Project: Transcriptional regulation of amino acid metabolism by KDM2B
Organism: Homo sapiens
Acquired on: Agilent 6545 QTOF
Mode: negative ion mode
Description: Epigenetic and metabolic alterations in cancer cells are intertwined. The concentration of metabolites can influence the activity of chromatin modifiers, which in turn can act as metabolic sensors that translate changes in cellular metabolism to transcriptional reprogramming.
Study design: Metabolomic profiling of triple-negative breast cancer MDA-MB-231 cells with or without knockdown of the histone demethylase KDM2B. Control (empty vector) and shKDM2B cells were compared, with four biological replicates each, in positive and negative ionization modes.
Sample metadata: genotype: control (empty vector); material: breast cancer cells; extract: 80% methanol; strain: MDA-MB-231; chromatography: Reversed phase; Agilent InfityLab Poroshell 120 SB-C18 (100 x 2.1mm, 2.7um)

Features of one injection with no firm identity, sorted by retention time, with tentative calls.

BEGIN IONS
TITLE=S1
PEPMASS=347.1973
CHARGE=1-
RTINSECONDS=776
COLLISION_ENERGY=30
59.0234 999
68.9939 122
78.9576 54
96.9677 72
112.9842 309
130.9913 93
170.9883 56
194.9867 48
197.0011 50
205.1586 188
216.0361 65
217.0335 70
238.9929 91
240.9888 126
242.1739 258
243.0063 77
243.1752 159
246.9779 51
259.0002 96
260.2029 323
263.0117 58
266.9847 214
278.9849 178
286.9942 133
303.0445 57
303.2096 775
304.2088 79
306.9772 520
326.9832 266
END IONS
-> Tentative composition C19H27N2O4-. Some main peaks are unassigned, so the spectrum may be mixed.

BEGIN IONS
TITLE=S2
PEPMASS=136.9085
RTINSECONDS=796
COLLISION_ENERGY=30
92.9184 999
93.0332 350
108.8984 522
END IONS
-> Likely inorganic or metal-containing ion. Estimated probability 0.80.

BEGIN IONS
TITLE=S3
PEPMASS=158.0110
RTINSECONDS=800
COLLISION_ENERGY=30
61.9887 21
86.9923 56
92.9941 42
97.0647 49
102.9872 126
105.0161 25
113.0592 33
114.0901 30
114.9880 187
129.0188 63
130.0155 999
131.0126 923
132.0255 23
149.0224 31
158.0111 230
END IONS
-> Mass differences fit CO to 130.0155. No formula scored well. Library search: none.

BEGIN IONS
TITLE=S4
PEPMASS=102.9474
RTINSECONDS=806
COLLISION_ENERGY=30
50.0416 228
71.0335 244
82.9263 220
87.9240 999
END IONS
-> Likely inorganic or metal-containing ion. Estimated probability 0.65.

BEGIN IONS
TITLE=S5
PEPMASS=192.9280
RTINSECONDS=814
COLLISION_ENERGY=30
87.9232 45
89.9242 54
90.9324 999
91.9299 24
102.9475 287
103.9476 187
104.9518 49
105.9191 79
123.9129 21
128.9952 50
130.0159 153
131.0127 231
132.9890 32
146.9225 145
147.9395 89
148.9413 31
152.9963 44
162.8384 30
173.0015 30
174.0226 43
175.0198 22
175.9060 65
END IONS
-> Likely inorganic or metal-containing ion. Estimated probability 0.80.

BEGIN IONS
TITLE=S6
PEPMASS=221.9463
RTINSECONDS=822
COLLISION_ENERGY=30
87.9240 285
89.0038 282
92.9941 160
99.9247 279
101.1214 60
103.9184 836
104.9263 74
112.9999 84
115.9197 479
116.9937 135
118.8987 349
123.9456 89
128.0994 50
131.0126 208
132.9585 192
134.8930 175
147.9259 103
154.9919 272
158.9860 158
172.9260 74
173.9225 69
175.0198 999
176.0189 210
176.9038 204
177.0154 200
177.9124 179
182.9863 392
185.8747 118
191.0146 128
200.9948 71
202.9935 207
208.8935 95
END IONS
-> Likely inorganic or metal-containing ion. Estimated probability 0.80.

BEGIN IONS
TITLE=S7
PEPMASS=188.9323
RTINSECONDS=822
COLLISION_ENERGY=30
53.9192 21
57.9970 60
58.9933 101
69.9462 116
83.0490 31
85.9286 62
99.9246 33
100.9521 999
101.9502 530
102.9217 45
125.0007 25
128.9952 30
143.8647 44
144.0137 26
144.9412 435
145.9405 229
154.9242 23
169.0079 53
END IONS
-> Likely inorganic or metal-containing ion. Estimated probability 0.80.

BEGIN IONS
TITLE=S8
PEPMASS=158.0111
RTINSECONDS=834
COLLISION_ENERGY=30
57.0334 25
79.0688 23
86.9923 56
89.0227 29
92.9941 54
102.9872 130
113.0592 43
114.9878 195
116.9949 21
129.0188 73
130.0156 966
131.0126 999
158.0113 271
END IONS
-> Mass differences fit CO to 130.0156. No formula scored well. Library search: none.

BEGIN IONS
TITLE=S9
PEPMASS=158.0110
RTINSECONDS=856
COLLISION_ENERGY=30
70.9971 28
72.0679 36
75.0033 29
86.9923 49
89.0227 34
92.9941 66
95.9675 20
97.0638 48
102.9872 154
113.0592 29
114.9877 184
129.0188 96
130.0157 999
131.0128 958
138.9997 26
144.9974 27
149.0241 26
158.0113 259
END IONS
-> Mass differences fit CO to 130.0157. No formula scored well. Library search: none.

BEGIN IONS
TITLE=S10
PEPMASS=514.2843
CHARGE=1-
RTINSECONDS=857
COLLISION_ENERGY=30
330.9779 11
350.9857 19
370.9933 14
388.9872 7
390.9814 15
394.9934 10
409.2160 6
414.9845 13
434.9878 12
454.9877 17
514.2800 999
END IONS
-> Tentative composition C26H44NO7S-. A better scan would help confirm this.

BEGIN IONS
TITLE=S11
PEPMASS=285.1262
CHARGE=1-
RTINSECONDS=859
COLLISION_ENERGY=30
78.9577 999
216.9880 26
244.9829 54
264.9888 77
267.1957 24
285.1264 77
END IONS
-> Likely formula C14H23O4P ([M-H]-, ion C14H22O4P-). Estimated probability 0.77.
Candidates for C14H23O4P [M-H]-, with the chance of each: (4-octylphenyl) dihydrogen phosphate, CCCCCCCCc1ccc(OP(=O)(O)O)cc1 (9%) | (2,4-ditert-butylphenyl) dihydrogen phosphate, CC(C)(C)c1ccc(OP(=O)(O)O)c(C(C)(C)C)c1 (7%) | other (84%)
Peak formulas, by exact mass: m/z 78.9577 O3P- | m/z 285.1264 precursor

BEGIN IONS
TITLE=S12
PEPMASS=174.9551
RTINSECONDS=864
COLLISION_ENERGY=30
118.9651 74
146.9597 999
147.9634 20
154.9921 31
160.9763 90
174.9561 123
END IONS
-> Reads as calcium adduct ion (CaC3H3O6-). Estimated probability 0.89.

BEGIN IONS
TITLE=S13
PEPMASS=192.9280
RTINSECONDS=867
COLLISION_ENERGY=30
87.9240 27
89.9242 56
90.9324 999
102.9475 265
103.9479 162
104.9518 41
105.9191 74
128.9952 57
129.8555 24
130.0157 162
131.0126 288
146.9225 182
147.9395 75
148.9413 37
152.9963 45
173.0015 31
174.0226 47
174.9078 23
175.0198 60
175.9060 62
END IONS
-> Likely inorganic or metal-containing ion. Estimated probability 0.80.

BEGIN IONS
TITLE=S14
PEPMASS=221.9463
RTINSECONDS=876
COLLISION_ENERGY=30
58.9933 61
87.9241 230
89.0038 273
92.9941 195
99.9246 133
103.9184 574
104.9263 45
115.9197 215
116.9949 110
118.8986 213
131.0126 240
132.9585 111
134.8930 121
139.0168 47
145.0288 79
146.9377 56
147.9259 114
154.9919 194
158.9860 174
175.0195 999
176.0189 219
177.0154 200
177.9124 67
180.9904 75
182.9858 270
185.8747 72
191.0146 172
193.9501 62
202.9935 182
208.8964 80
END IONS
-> Likely inorganic or metal-containing ion. Estimated probability 0.80.

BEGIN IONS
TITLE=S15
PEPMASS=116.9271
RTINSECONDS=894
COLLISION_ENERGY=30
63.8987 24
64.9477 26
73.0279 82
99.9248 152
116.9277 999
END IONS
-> Likely inorganic or metal-containing ion. Estimated probability 0.65.
